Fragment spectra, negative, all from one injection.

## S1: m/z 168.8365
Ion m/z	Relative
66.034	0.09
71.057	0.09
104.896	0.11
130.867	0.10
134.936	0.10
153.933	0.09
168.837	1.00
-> Reads as inorganic or metal-containing ion. Estimated probability 0.65. Elutes at 5.4 min. Collision energy 77.

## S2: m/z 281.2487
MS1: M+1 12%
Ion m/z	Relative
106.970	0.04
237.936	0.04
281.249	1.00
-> Ion formula C18H33O2-; adduct and structure open. This scan alone may not settle the call. Elutes at 5.4 min. Collision energy 77.

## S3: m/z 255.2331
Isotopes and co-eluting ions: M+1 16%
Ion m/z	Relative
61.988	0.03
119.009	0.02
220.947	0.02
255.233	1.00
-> Tentative composition C16H31O2-. Elutes at 5.4 min. Collision energy 77.

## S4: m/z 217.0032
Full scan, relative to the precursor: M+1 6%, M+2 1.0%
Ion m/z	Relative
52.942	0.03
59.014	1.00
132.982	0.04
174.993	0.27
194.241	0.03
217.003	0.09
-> Precursor loses C2H2O to 174.993. Formula candidates: C4H11O6P2- (84% of fragment height). Elutes at 5.4 min. Collision energy 77.

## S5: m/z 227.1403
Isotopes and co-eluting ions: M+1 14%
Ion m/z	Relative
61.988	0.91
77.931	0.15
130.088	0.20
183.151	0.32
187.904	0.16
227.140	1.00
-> Tentative composition C11H19N2O3-. Estimated probability 0.80. Elutes at 5.4 min. Collision energy 77.
Peaks:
130.088 = C6H12NO2- loss of C5H7NO
183.151 = C10H19N2O- loss of CO2
227.140 = precursor

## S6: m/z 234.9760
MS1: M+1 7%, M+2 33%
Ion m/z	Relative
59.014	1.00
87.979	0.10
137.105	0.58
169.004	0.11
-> Reads as inorganic or metal-containing ion. This scan alone may not settle the call. Estimated probability 0.78. Elutes at 5.4 min. Collision energy 77.

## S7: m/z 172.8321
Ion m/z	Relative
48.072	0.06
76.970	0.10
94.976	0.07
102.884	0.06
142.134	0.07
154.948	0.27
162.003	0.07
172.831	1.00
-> Reads as inorganic or metal-containing ion. Estimated probability 0.65. Elutes at 5.4 min. Collision energy 77.

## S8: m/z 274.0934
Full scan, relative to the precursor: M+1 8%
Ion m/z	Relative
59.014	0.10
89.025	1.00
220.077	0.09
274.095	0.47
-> C11H16NO7-; most likely C11H17NO7 as [M-H]-. No structure assigned. Estimated probability 0.73. Elutes at 5.4 min. Collision energy 77.
Structure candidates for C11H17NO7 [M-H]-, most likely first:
CC(O)=NC1C2OCC(O2)C(O)C1OC(C)C(=O)O (48%)
CC(=O)NC1C2COC(O2)C(O)C1OC(C)C(=O)O (5%)
CC1=CC(OC2OC(CO)C(O)C(O)C2O)NC1=O (4%)
something else (43%)
Peaks:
59.014 = C2H3O2-
89.025 = C3H5O3-
274.095 = precursor

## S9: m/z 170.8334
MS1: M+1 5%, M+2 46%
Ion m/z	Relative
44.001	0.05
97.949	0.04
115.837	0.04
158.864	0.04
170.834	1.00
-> Reads as inorganic or metal-containing ion. Estimated probability 0.65. Elutes at 5.4 min. Collision energy 77.

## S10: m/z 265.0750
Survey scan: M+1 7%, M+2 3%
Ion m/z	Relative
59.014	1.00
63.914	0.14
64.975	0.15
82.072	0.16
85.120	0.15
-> Tentative composition C10H17O6S-. Estimated probability 0.51. Elutes at 5.4 min. Collision energy 77.
Peaks:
59.014 = C2H3O2-

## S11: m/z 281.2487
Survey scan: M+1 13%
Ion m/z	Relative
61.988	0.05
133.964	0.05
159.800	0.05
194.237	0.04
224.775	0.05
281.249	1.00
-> Tentative composition C18H33O2-. Elutes at 5.4 min. Collision energy 77.

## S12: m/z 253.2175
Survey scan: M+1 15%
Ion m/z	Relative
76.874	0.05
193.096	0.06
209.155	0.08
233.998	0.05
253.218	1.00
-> C16H29O2-; most likely C16H30O2 as [M-H]-. No structure assigned. Elutes at 5.4 min. Collision energy 77.

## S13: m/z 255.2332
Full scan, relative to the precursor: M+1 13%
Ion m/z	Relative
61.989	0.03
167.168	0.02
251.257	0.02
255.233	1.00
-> Ion formula C16H31O2-; adduct and structure open. Elutes at 5.5 min. Collision energy 77.

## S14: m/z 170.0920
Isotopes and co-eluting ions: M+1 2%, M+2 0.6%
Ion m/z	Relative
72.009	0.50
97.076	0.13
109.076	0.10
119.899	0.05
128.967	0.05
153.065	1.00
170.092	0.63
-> Precursor loses NH3 to 153.065. Elutes at 5.5 min. Collision energy 77.

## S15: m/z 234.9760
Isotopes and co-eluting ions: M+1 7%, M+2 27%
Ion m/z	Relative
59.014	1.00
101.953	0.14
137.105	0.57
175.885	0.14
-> Reads as inorganic or metal-containing ion. This scan alone may not settle the call. Estimated probability 0.78. Elutes at 5.5 min. Collision energy 77.

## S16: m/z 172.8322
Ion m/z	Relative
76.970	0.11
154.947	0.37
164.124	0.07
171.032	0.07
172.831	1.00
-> Reads as inorganic or metal-containing ion. Estimated probability 0.65. Elutes at 5.5 min. Collision energy 77.

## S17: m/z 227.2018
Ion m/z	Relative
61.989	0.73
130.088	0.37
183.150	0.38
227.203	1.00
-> Ion formula C14H27O2-; adduct and structure open. The spectrum may be mixed. Elutes at 5.5 min. Collision energy 77.

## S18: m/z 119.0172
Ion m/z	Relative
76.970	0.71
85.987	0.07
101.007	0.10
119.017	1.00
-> C4H7O2S-; most likely C4H8O2S as [M-H]-. No structure assigned. Estimated probability 0.78. Elutes at 5.5 min. Collision energy 77.
Structure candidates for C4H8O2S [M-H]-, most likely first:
4-sulfanylbutanoic acid, O=C(O)CCCS (28%)
something else (72%)
Peaks:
76.970 = CHO2S- loss of C3H6
101.007 = C4H5OS- loss of H2O
119.017 = precursor

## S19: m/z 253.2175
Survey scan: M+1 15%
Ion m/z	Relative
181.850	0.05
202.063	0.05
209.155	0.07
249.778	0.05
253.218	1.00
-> C16H29O2-; most likely C16H30O2 as [M-H]-. No structure assigned. Elutes at 5.5 min. Collision energy 77.

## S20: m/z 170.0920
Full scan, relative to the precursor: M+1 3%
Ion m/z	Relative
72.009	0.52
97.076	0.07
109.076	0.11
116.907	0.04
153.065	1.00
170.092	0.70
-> Precursor loses NH3 to 153.065. Elutes at 5.5 min. Collision energy 77.

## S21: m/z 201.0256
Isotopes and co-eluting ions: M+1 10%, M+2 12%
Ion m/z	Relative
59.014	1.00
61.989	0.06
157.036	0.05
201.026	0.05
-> Formula candidates: C5H13O4S2- (58% of fragment height). Elutes at 5.5 min. Collision energy 77.

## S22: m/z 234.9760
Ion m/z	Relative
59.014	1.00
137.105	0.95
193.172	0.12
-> Reads as inorganic or metal-containing ion. This scan alone may not settle the call. Estimated probability 0.78. The spectrum may be mixed. Elutes at 5.5 min. Collision energy 77.

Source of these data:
MS platform: Thermo Orbitrap Exploris 240
This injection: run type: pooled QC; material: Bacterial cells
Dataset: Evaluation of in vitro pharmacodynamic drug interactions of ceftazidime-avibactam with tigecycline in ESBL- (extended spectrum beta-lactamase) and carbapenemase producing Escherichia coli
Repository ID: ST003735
